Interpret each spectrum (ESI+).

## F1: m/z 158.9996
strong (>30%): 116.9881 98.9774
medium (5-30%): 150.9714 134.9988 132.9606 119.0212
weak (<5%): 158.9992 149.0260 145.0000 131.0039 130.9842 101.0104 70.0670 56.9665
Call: Mass differences fit C2H2O to 116.9881, C2H4O2 to 98.9774. RT 0.0 min.

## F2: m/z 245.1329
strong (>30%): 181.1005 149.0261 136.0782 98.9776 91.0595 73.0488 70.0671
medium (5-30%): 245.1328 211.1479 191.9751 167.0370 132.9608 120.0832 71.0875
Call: Ion formula probably C11H21N2O2S+. This spectrum alone may not be enough to confirm it. Much of the strong signal is not assigned to this ion. RT 0.0 min.

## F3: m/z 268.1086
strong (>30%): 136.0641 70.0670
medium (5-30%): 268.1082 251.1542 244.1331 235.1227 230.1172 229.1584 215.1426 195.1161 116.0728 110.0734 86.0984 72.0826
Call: Ion formula probably C15H14N3O2+. Much of the strong signal is not assigned to this ion. RT 0.7 min.

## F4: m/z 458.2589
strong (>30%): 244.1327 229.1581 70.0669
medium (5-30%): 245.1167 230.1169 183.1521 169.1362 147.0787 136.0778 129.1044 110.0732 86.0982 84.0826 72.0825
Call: Ion formula probably C23H40NO6S+. This spectrum alone may not be enough to confirm it. Much of the strong signal is not assigned to this ion. RT 0.8 min.

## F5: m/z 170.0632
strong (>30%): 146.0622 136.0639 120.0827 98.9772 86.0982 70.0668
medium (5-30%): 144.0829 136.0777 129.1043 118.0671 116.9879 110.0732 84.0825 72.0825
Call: Ion formula probably C8H12NOS+. Another ion of the same compound would help confirm this. Much of the strong signal is not assigned to this ion. RT 1.0 min.

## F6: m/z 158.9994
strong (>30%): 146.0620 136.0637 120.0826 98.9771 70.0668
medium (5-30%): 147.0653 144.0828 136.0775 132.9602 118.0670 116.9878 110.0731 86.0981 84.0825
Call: Mass differences fit C2H2O to 116.9878, C2H4O2 to 98.9771. RT 1.0 min.

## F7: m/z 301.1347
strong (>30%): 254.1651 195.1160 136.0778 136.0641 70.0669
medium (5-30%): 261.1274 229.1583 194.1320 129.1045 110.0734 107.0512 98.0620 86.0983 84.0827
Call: Ion formula probably C20H17N2O+. This spectrum alone may not be enough to confirm it. Much of the strong signal is not assigned to this ion. RT 1.0 min.

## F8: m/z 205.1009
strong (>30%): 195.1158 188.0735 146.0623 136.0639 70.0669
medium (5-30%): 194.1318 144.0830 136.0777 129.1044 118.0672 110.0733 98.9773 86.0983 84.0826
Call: Ion formula probably C8H17N2O2S+. Another ion of the same compound would help confirm this. RT 1.1 min.

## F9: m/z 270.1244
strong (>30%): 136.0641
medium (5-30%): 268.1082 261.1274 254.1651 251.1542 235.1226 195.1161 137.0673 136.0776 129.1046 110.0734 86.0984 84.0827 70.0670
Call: Ion formula probably C15H16N3O2+. RT 1.2 min.
Fragment ions: 136.0641 C7H8N2O+•

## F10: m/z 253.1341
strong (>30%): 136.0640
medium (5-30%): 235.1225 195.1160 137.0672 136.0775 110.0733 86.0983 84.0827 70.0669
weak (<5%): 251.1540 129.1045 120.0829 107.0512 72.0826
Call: Tentative formulas, best first: C16H17N2O+, score 0.74. The first would be C16H16N2O as [M+H]+. RT 1.2 min.

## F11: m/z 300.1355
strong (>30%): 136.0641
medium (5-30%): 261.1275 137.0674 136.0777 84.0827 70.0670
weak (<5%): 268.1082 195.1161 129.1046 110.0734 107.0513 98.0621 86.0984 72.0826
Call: Tentative formulas, best first: C16H18N3O3+, score 0.10. RT 1.3 min.

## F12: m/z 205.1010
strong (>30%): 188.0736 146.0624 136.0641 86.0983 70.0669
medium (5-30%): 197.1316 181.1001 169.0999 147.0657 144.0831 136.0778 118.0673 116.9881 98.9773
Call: Ion formula probably C8H17N2O2S+. Another ion of the same compound would help confirm this. RT 1.8 min.

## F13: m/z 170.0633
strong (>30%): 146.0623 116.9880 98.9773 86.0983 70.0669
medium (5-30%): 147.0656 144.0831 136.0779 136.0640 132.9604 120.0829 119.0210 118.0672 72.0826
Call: Ion formula probably C8H12NOS+. Another ion of the same compound would help confirm this. RT 2.0 min.

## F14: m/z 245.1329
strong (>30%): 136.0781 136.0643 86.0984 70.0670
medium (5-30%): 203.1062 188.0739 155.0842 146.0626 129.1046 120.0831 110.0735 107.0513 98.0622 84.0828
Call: Ion formula probably C11H21N2O2S+. This spectrum alone may not be enough to confirm it. Much of the strong signal is not assigned to this ion. RT 2.0 min.

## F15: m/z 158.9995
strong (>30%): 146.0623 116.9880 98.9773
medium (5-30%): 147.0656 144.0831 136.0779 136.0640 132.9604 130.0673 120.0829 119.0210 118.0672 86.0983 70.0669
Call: Mass differences fit C2H2O to 116.9880, C2H4O2 to 98.9773. RT 2.1 min.

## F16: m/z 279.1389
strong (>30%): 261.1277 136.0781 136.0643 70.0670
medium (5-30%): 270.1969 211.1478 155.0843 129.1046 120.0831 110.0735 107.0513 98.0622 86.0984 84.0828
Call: Ion formula probably C11H23N2O4S+. This spectrum alone may not be enough to confirm it. RT 2.4 min.

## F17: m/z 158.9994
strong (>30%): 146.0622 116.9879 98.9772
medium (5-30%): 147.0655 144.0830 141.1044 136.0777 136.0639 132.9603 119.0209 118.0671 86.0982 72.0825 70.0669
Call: Mass differences fit C2H2O to 116.9879, C2H4O2 to 98.9772. RT 2.4 min.

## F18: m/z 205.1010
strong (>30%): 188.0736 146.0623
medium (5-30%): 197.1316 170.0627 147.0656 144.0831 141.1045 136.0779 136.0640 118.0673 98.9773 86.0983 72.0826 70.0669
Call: Ion formula probably C8H17N2O2S+. Another ion of the same compound would help confirm this. RT 2.5 min.

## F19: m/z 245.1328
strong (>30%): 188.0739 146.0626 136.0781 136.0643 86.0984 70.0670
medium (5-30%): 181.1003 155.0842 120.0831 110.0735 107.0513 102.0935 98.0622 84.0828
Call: Ion formula probably C11H21N2O2S+. This spectrum alone may not be enough to confirm it. Much of the strong signal is not assigned to this ion. RT 2.7 min.

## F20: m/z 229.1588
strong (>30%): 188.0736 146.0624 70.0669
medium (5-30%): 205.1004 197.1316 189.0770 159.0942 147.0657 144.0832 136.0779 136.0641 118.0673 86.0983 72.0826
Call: Mass differences fit CH4O to 197.1316. RT 2.9 min.

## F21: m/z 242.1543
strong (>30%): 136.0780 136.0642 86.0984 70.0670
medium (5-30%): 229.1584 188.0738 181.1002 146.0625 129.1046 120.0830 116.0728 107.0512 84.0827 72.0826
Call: Ion formula probably C16H20NO+. Another ion of the same compound would help confirm this. Much of the strong signal is not assigned to this ion. RT 3.0 min.

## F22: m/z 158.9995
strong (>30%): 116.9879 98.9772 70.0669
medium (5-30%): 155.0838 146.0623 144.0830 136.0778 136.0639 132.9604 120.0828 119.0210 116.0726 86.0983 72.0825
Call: Mass differences fit C2H2O to 116.9879, C2H4O2 to 98.9772. RT 3.1 min.

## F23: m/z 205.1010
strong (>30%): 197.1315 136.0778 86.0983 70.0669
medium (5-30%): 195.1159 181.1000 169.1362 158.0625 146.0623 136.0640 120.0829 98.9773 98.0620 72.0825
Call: Ion formula probably C8H17N2O2S+. Another ion of the same compound would help confirm this. Much of the strong signal is not assigned to this ion. RT 3.2 min.

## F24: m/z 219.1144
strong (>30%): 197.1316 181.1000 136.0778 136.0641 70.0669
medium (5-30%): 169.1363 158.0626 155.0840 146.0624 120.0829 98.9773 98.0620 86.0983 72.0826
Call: Ion formula probably C12H15N2O2+. Much of the strong signal is not assigned to this ion. RT 3.3 min.

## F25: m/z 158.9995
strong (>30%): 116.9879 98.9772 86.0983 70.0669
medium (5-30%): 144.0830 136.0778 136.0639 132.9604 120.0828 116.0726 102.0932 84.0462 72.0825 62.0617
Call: Mass differences fit C2H2O to 116.9879, C2H4O2 to 98.9772. RT 3.8 min.

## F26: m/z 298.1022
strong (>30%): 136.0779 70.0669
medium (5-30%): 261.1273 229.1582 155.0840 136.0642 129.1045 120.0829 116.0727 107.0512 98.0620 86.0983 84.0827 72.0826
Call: Ion formula probably C10H17N3NaO6+. Another ion of the same compound would help confirm this. Much of the strong signal is not assigned to this ion. RT 3.9 min.

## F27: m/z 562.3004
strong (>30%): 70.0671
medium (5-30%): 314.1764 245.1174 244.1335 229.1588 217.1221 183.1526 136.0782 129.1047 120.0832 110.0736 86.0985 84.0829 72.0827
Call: Ion formula probably C26H40N7O7+. This spectrum alone may not be enough to confirm it. Much of the strong signal is not assigned to this ion. RT 3.9 min.

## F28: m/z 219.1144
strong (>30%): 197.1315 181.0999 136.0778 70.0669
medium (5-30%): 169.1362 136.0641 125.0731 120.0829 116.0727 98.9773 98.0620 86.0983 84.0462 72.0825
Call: Ion formula probably C12H15N2O2+. Much of the strong signal is not assigned to this ion. RT 4.0 min.

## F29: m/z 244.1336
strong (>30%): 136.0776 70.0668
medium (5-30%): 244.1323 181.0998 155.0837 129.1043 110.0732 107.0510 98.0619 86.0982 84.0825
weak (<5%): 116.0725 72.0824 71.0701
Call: Ion formula probably C15H18NO2+. Much of the strong signal is not assigned to this ion. RT 4.2 min.

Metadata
Acquired on: Q Exactive
Preparation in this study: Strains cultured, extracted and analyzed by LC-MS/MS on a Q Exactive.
Sample: run type: pooled QC
Dataset: Tiny Earth JGI strains Batch 1
Keywords: Tiny Earth, JGI, Antibiotic Discovery
